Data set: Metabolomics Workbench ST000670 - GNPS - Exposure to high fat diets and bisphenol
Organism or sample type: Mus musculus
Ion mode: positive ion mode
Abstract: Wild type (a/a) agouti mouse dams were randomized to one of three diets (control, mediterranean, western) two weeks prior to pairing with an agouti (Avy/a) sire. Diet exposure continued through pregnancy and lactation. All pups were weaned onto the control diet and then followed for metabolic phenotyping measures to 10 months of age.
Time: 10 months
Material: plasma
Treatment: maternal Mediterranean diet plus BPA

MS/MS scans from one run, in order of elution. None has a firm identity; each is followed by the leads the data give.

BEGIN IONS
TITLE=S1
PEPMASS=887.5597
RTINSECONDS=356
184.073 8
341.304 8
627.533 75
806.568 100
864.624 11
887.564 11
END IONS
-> Ion formula probably C47H84O13P+. A better scan would help confirm this.

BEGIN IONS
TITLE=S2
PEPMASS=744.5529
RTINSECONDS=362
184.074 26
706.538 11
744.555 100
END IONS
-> Ion formula probably C41H79NO8P+.
Annotated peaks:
744.555 = C41H79NO8P+ precursor
706.538 = C38H77NO8P+
184.074 = C5H15NO4P+

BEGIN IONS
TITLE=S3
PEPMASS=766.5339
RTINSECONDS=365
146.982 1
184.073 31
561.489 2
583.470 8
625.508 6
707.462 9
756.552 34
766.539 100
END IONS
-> Ion formula probably C41H78NNaO8P+. Likely class: Glycerophospholipids. Confidence 0.80.
Annotated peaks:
766.539 = C41H78NNaO8P+ precursor
707.462 = C38H69NaO8P+

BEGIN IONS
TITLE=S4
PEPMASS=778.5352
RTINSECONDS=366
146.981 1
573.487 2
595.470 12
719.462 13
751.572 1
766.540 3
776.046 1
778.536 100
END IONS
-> Ion formula probably C42H78NNaO8P+. Confidence 0.51.
Annotated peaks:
778.536 = C42H78NNaO8P+ precursor
719.462 = C39H69NaO8P+
146.981 = C2H5NaO4P+

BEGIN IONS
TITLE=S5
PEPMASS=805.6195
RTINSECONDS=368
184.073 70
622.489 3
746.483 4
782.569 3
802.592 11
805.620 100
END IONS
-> C47H86N2O6P+; most likely C47H85N2O6P as [M+H]+. No structure assigned. A better scan would help confirm this. Confidence 0.80.
Annotated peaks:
805.620 = C47H86N2O6P+ precursor
184.073 = C5H15NO4P+

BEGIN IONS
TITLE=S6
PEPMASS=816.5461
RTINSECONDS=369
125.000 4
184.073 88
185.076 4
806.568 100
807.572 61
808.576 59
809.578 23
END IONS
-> Ion formula probably C45H80NNaO8P+. Another ion of the same compound would help confirm this. Some main peaks are unassigned, so the spectrum may be mixed.

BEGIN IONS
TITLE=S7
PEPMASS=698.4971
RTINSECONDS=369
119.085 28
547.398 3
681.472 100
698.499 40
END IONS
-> Ion formula probably C42H68NO7+. Confidence 0.58.
Possible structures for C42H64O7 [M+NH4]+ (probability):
0.14 CCCCCCCCCCCCCCCCCC(=O)OCC(O)C1OC(c2ccc(C)c(C)c2)OC2COC(c3ccc(C)c(C)c3)OC21
0.86 not listed
Annotated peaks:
698.499 = C42H68NO7+ precursor
681.472 = C42H65O7+
119.085 = C9H11+

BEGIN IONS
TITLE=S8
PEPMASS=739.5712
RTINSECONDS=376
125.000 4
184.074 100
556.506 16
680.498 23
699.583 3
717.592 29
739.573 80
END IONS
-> Ion formula probably C40H81N2NaO6P+. Confidence 0.79.
Annotated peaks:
739.573 = C40H81N2NaO6P+ precursor
680.498 = C37H72NNaO6P+

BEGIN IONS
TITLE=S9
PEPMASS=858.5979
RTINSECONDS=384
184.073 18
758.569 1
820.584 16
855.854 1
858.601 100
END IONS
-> Ion formula probably C50H85NO8P+. A better scan would help confirm this. Confidence 0.57.
Annotated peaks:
858.601 = C50H85NO8P+ precursor
820.584 = C47H83NO8P+
184.073 = C5H15NO4P+

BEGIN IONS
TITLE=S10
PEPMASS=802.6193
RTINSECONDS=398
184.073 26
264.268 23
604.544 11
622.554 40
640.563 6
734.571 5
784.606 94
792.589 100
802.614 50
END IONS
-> Composition C48H84NO8+; not identified further. Likely class: Sphingolipids. Confidence 0.92.
Annotated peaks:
802.614 = C48H84NO8+ precursor
784.606 = C48H82NO7+
734.571 = C47H76NO5+
604.544 = C42H70NO+
264.268 = C18H34N+
184.073 = C9H12O4+•

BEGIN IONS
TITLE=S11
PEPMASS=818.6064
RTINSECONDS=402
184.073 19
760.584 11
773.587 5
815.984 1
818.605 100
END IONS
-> Probably PC O-40:7, C48H84NO7P, as [M+H]+. A better scan would help confirm this. Confidence 0.72.
Annotated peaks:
818.605 = C48H85NO7P+ precursor
773.587 = C47H82O6P+
184.073 = C5H15NO4P+

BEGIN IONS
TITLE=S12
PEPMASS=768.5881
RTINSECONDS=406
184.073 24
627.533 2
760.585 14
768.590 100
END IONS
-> Probably PC O-36:4, C44H82NO7P, as [M+H]+. Confidence 0.82.
Annotated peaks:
768.590 = C44H83NO7P+ precursor
627.533 = C41H71O4+
184.073 = C5H15NO4P+

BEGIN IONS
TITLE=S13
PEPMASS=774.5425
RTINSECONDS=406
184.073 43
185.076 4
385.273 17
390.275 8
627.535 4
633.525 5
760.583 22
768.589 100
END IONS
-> Composition C45H77NO7P+; not identified further.

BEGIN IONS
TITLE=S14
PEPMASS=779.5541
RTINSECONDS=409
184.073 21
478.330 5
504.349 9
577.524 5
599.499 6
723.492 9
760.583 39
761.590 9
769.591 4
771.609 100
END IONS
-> Ion formula probably C40H80N2O10P+. Some main peaks are unassigned, so the spectrum may be mixed.

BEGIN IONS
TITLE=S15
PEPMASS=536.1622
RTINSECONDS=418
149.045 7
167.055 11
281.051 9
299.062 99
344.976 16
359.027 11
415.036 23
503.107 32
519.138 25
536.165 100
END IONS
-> Likely siloxane background ion. Confidence 0.95.
